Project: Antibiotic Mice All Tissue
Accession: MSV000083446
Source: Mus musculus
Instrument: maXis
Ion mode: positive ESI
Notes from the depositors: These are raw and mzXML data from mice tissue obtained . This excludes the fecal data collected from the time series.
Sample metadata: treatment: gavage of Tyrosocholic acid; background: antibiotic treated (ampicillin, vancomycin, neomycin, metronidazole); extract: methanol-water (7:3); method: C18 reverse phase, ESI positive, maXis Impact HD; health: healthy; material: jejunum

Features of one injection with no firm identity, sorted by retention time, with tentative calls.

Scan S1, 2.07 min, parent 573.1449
Strong [> 25 %] at m/z 97.029 [C5H5O2+]; 112.049; 136.062 [C5H6N5+]; 348.069.
Medium [5–25 %] at m/z 137.065; 181.045 [C4H9N2O6+]; 227.063; 232.079.
Weak [≤ 5 %] at m/z 95.020; 191.051; 213.016 [C5H10O7P+]; 321.101; 349.076; 462.109.
Result: Tentatively Nc1ccn(C2OC(CO)C(O)C2OP(=O)(O)OCC2OC(n3cnc4c(N)ncnc43)C(O)C2O)c(=O)n1 or a related isomer (C19H25N8O11P, [M+H]+). Confidence 0.53.
Structure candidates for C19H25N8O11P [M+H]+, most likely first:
  Nc1ccn(C2OC(COP(=O)(O)OC3C(CO)OC(n4cnc5c(N)ncnc54)C3O)C(O)C2O)c(=O)n1 0.30
  Nc1ccn(C2OC(CO)C(O)C2OP(=O)(O)OCC2OC(n3cnc4c(N)ncnc43)C(O)C2O)c(=O)n1 0.14
  CpA, Nc1ccn(C2OC(CO)C(OP(=O)(O)OCC3OC(n4cnc5c(N)ncnc54)C(O)C3O)C2O)c(=O)n1 0.12
  Nc1ccn(C2OC(COP(=O)(O)OC3C(O)C(CO)OC3n3cnc4c(N)ncnc43)C(O)C2O)c(=O)n1 0.07
  none of these 0.37

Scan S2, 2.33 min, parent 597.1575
Strong [> 25 %] at m/z 136.062 [C5H6N5+].
Medium [5–25 %] at m/z 97.029 [C5H5O2+]; 137.063; 181.054; 250.093; 268.101; 330.055; 348.070; 462.097; 463.109.
Weak [≤ 5 %] at m/z 135.900; 309.030; 350.067; 364.994.
Result: Ion C20H26N10O10P+, likely [M+H]+ of C20H25N10O10P; structure open. Likely class: Purine nucleotides. Confidence 0.86.
Structure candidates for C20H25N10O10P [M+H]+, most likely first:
  Nc1ncnc2c1ncn2C1OC(COP(=O)(O)OC2C(CO)OC(n3cnc4c(N)ncnc43)C2O)C(O)C1O 0.48
  Nc1ncnc2c1ncn2C1OC(COP(=O)(O)OC2C(O)C(CO)OC2n2cnc3c(N)ncnc32)C(O)C1O 0.13
  Nc1ncnc2c1ncn2C1OC(COO)CC1OP(=O)(O)OCC1OC(n2cnc3c(N)ncnc32)C(O)C1O 0.03
  none of these 0.36

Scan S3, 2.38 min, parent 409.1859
Strong [> 25 %] at m/z 146.059 [C9H8NO+]; 188.071 [C11H10NO2+].
Medium [5–25 %] at m/z 118.058; 129.066 [C5H9N2O2+]; 129.101 [C6H13N2O+]; 132.081 [C9H10N+]; 132.108; 144.081 [C10H10N+]; 159.086; 171.077; 189.074; 208.979; 215.142 [C15H19O+]; 233.111.
Result: Tentative composition C22H25N4O4+. Confidence 0.72.

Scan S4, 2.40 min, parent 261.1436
Strong [> 25 %] at m/z 84.044 [C4H6NO+]; 86.097 [C5H12N+]; 142.049 [C6H8NO3+].
Medium [5–25 %] at m/z 84.080 [C5H10N+]; 86.084; 87.101; 114.052; 130.044; 152.104; 156.062; 169.084; 170.115; 198.109; 244.121.
Result: Ion C11H21N2O5+, likely [M+H]+ of C11H20N2O5; structure open. Likely class: Carboxylic acids and derivatives. This scan alone may not settle the call. Confidence 0.76.

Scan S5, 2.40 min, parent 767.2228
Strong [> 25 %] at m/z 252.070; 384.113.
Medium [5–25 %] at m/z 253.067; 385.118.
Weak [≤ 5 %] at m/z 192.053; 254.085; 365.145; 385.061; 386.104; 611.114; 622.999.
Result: [2M+H]+ of C14H17N5O8; best candidate, uncertain: S-N6-succinyladenosine, O=C(O)CC(Nc1ncnc2c1ncn2C1OC(CO)C(O)C1O)C(=O)O. Another ion of the same compound would help confirm this. Confidence 0.51.

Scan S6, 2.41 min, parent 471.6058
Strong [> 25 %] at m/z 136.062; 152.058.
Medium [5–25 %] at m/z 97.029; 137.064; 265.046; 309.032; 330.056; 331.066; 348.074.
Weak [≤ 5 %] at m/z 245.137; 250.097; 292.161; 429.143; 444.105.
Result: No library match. No confident formula. Fragments with one fitting formula: 136.062 C5H6N5+, 97.029 C5H5O2+. Commonly read as 136.062 (protonated adenine), though other structures fit.

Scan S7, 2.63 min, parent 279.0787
Strong [> 25 %] at m/z 86.006 [C3H4NS+]; 132.011 [C4H6NO2S+]; 133.052 [C8H7NO+•]; 146.060 [C9H8NO+]; 148.076 [C9H10NO+]; 173.030; 174.076; 190.029.
Medium [5–25 %] at m/z 103.056; 120.081 [C8H10N+]; 130.066 [C9H8N+]; 159.067 [C10H9NO+•]; 189.022; 191.033.
Result: Tentative composition C13H15N2O3S+. This scan alone may not settle the call. Confidence 0.72.
Structure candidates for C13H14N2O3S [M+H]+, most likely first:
  O=C(O)C1CSC(Cc2c[nH]c3ccc(O)cc23)N1 0.28
  none of these 0.72

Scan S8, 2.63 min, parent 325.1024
Strong [> 25 %] at m/z 150.055 [C8H8NO2+].
Medium [5–25 %] at m/z 115.085; 122.061 [C7H8NO+]; 134.059 [C8H8NO+]; 136.077; 148.038 [C8H6NO2+]; 149.070 [C8H9N2O+]; 151.060; 151.087 [C8H11N2O+]; 152.071 [C8H10NO2+]; 161.070 [C9H9N2O+]; 179.078; 196.065; 217.056.
Result: Tentative composition C14H17N2O7+. Confidence 0.53.

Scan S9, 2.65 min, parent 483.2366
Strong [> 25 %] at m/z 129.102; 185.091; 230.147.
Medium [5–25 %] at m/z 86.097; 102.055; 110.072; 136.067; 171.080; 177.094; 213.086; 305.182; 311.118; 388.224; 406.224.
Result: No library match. No confident formula. Fragments with one fitting formula: 102.055 C4H8NO2+, 86.097 C5H12N+.

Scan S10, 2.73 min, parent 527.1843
Strong [> 25 %] at m/z 147.058 [C5H11N2OS+]; 176.020; 268.077; 269.074.
Medium [5–25 %] at m/z 129.099; 149.070 [C8H9N2O+]; 151.983; 155.080; 193.046; 231.044; 270.070 [C14H12N3OS+]; 293.100 [C11H21N2O3S2+]; 379.102 [C17H21N3O3S2+•]; 380.125.
Result: Ion C19H35N4O9S2+, likely [M+H]+ of C19H34N4O9S2; structure open. This scan alone may not settle the call. Confidence 0.80.
Structure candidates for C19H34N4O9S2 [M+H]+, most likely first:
  CC(C)(CO)C(O)C(=O)NCCC(=O)NCCSSCC(NC(=O)CCC(N)C(=O)O)C(=O)O (in silico) 0.15
  none of these 0.85

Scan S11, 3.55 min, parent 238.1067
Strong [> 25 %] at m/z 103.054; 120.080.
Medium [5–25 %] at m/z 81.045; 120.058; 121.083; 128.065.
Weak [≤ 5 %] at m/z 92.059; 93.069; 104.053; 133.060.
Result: Ion formula C12H16NO4+; adduct and structure open. This scan alone may not settle the call.

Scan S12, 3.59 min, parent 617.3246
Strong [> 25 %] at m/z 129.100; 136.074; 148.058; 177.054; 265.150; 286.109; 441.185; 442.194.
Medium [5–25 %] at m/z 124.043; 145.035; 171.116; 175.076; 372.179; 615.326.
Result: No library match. No confident formula. Fragments with one fitting formula: 171.116 C13H15+.

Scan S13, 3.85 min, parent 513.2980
Strong [> 25 %] at m/z 126.022 [C2H8NO3S+]; 370.276; 371.279; 388.283 [C24H38NO3+]; 495.283; 513.296 [C26H45N2O6S+ precursor].
Medium [5–25 %] at m/z 84.081 [C5H10N+]; 95.085 [C7H11+]; 129.102 [C6H13N2O+]; 145.099; 159.115; 177.129; 208.061 [C10H10NO4+]; 496.292.
Result: Tentative composition C26H45N2O6S+. Confidence 0.54.

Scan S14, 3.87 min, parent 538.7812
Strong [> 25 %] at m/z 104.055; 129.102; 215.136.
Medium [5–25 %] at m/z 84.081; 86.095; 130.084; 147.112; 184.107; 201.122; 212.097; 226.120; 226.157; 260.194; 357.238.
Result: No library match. No confident formula. Fragments with one fitting formula: 84.081 C5H10N+. Commonly read as 84.081 (lysine or pipecolate immonium), though other structures fit.

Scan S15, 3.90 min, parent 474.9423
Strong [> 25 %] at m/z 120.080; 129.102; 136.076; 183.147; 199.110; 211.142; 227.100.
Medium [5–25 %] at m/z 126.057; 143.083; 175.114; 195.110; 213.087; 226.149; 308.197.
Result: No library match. No confident formula. Fragments with one fitting formula: 136.076 C8H10NO+, 120.080 C8H10N+. Commonly read as 136.076 (tyrosine immonium), 120.080 (phenylalanine immonium), though other structures fit.
